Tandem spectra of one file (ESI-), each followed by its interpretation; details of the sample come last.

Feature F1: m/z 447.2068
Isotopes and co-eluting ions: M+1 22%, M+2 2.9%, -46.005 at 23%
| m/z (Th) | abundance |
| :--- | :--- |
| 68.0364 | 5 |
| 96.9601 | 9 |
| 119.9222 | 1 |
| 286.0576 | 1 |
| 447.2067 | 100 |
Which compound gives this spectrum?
Ion formula probably C21H35O8S-. This scan alone may not settle the call. Confidence 0.85. RT = 9.1 min Collision energy 30.
Fragment ions: 447.2067 C21H35O8S- (precursor) | 96.9601 HO4S-

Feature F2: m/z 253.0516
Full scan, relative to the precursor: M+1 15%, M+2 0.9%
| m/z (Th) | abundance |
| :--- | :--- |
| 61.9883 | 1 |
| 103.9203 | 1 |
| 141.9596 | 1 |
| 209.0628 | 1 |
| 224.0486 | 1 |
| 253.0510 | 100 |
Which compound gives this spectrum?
Ion formula C15H9O4-; adduct and structure open. This scan alone may not settle the call. RT = 9.1 min Collision energy 30.

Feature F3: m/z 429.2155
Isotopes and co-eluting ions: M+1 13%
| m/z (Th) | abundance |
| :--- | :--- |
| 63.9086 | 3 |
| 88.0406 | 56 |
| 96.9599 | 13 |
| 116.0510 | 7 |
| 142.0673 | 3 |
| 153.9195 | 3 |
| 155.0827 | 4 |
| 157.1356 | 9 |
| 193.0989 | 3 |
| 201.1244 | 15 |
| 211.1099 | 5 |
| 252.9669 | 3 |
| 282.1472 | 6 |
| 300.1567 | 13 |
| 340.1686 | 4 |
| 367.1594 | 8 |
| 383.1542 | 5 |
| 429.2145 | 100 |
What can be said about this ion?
Not annotated. RT = 8.9 min Collision energy 30.

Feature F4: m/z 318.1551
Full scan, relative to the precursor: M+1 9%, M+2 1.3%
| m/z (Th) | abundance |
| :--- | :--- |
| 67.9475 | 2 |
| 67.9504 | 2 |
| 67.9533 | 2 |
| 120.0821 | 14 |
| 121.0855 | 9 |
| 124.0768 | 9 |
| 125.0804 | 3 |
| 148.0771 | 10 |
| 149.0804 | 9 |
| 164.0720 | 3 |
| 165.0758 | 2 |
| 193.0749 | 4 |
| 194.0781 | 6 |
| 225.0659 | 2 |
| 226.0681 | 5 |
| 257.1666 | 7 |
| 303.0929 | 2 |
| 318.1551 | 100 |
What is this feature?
Ion formula probably C17H21N2O4-. The selected precursor is its M+1 isotope peak. RT = 9.0 min Collision energy 30.

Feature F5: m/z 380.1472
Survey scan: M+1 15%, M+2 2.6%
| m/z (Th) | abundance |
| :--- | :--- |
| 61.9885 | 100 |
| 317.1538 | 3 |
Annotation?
Ion formula probably C17H22N3O7-. Confidence 0.59. RT = 9.0 min Collision energy 30.

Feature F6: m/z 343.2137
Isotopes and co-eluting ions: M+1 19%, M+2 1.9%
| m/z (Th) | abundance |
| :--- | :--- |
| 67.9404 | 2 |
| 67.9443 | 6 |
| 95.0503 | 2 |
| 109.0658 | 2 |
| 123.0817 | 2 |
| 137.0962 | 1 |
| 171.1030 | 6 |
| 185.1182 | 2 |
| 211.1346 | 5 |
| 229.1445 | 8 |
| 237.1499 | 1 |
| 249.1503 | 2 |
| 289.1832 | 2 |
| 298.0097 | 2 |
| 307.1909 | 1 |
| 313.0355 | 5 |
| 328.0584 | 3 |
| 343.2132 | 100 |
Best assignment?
Ion formula probably C18H31O6-. Confidence 0.59. RT = 9.2 min Collision energy 30.
Fragment ions: 343.2132 C18H31O6- (precursor) | 307.1909 C18H27O4- (loss of 2 H2O) | 249.1503 C15H21O3- (loss of C3H10O3) | 237.1499 C14H21O3- (loss of C4H10O3) | 229.1445 C12H21O4- (loss of C6H10O2) | 211.1346 C12H19O3- (loss of C6H12O3) | 185.1182 C10H17O3- (loss of C8H14O3) | 171.1030 C9H15O3- (loss of C9H16O3) | 137.0962 C9H13O- | 123.0817 C8H11O- | 109.0658 C7H9O- | 95.0503 C6H7O-

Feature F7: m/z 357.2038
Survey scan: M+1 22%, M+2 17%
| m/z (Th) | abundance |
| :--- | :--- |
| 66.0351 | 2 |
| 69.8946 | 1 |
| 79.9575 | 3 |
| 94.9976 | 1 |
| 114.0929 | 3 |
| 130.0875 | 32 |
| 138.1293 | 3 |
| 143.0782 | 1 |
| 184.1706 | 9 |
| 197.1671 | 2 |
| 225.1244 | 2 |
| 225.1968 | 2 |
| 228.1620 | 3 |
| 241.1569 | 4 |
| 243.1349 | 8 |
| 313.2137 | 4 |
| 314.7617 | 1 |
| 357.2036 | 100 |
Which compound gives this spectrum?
Losses from the precursor: CO2 to 313.2137. Tentative formulas, best first: C17H29N2O6- (63% of fragment height). RT = 9.0 min Collision energy 30.

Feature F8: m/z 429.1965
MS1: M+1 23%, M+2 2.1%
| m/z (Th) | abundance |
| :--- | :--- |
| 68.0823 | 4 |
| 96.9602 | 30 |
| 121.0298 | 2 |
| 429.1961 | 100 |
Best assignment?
Ion C21H33O7S-, likely [M-H]- of C21H34O7S; structure open. Class: Steroids and steroid derivatives. This scan alone may not settle the call. Confidence 0.86. RT = 9.2 min Collision energy 30.
Structure candidates for C21H34O7S [M-H]-, most likely first: CC12CCC(OS(=O)(=O)O)CC1CCC1C2CCC2(C)C1CCC2(O)C(=O)CO, p=0.31 | ptilosteroid C, C=CC1CC(O)C2C3CCC4C(O)C(O)C(OS(=O)(=O)O)CC4(C)C3CCC12C, p=0.07 | Ptilosteroid B, C=CC1C(O)CC2C3CCC4C(O)C(O)C(OS(=O)(=O)O)CC4(C)C3CCC12C, p=0.03 | not listed, p=0.59
Fragment ions: 429.1961 C21H33O7S- (precursor) | 121.0298 C7H5O2- | 96.9602 HO4S-

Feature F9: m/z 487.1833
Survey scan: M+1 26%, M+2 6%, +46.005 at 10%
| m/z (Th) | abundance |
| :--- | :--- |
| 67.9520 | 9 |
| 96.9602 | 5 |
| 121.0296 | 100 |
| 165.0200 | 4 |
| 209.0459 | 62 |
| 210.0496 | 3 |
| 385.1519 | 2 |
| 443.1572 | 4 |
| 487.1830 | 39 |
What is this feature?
Ion C22H31O12-, likely [M-H]- of C22H32O12; structure open. Confidence 0.85. RT = 9.0 min Collision energy 30.
Structure candidates for C22H32O12 [M-H]-, most likely first: O=C(O)COCCOCCOCCOCCOCCOC(=O)c1ccc(C(=O)OCCO)cc1 (in silico), p=0.11 | not listed, p=0.89
Fragment ions: 487.1830 C22H31O12- (precursor) | 443.1572 C20H27O11- (loss of C2H4O) | 209.0459 C10H9O5- | 121.0296 C7H5O2-

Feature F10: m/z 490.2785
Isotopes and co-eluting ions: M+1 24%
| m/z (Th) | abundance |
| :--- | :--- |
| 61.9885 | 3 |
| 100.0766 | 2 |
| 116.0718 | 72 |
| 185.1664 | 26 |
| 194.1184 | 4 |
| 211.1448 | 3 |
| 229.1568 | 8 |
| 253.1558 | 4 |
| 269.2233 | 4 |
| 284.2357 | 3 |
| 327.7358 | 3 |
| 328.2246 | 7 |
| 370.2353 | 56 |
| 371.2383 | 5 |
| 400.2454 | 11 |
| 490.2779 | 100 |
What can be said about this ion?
Ion formula probably C22H40N3O9-. Confidence 0.51. RT = 9.0 min Collision energy 30.
Fragment ions: 490.2779 C22H40N3O9- (precursor) | 400.2454 C19H34N3O6- (loss of C3H6O3) | 370.2353 C18H32N3O5- (loss of C4H8O4) | 328.2246 C16H30N3O4- (loss of C6H10O5) | 269.2233 C15H29N2O2- | 253.1558 C13H21N2O3- | 211.1448 C11H19N2O2- | 194.1184 C11H16NO2- | 185.1664 C10H21N2O- | 116.0718 C5H10NO2-

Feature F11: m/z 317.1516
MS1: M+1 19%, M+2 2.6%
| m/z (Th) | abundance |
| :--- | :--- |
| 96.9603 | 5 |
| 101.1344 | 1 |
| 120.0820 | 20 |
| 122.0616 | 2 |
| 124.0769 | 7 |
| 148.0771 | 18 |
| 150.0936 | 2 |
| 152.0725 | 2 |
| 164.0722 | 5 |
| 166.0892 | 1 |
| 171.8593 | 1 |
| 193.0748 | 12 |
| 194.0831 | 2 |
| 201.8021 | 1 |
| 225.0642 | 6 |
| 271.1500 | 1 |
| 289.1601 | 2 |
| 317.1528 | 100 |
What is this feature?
Tentative formulas, best first: C17H21N2O4- (47% of fragment height). If right, neutral C17H22N2O4, [M-H]-. Assuming C17H21N2O4-: peaks explained: 194.0831 C10H12NO3-, 164.0722 C9H10NO2-, 152.0725 C8H10NO2-, 148.0771 C9H10NO-, 124.0769 C7H10NO-, 122.0616 C7H8NO-, 120.0820 C8H10N-. RT = 9.1 min Collision energy 30.

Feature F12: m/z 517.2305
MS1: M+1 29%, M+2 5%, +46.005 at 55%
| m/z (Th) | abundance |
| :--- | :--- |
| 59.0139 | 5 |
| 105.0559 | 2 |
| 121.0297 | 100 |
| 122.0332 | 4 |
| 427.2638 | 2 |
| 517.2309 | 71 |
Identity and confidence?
Ion formula probably C24H37O12-. Confidence 0.67. RT = 9.0 min Collision energy 30.
Structure candidates for C24H38O12 [M-H]-, most likely first: O=C(O)c1ccc(C(=O)OCCOCCOCCOCCOCCOCCOCCOCCO)cc1 (in silico), p=0.08 | O=C(O)c1cccc(C(=O)OCCOCCOCCOCCOCCOCCOCCOCCO)c1 (in silico), p=0.03 | O=C(O)OCCOCCOCCOCCOCCOCCOCCOCCOC(=O)c1ccccc1 (in silico), p=0.03 | not listed, p=0.86
Fragment ions: 517.2309 C24H37O12- (precursor) | 121.0297 C7H5O2- | 59.0139 C2H3O2-

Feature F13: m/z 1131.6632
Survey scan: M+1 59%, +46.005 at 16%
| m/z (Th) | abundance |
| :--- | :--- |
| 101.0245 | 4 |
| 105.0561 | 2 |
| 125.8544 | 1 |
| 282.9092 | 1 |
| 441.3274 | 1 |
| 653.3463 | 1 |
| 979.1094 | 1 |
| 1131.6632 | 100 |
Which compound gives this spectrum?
No confident match or formula. RT = 9.1 min Collision energy 30.

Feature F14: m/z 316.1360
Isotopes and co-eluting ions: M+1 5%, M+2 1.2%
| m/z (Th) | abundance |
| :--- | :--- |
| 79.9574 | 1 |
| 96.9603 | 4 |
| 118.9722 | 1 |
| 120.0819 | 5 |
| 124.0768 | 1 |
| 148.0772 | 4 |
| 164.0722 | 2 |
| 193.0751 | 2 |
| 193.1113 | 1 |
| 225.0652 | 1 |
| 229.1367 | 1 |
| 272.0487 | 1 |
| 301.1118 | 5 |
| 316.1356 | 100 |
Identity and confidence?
No annotation. RT = 9.1 min Collision energy 30.

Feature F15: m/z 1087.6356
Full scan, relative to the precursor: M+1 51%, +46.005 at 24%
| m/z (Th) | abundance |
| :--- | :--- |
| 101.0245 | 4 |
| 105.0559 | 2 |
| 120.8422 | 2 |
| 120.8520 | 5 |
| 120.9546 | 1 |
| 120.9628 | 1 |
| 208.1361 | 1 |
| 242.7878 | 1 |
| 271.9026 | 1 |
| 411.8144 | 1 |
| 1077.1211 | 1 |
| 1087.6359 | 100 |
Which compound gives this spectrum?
No confident match or formula. RT = 9.0 min Collision energy 30.

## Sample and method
Mass spectrometer: Thermo Scientific Q Exactive Plus
Repository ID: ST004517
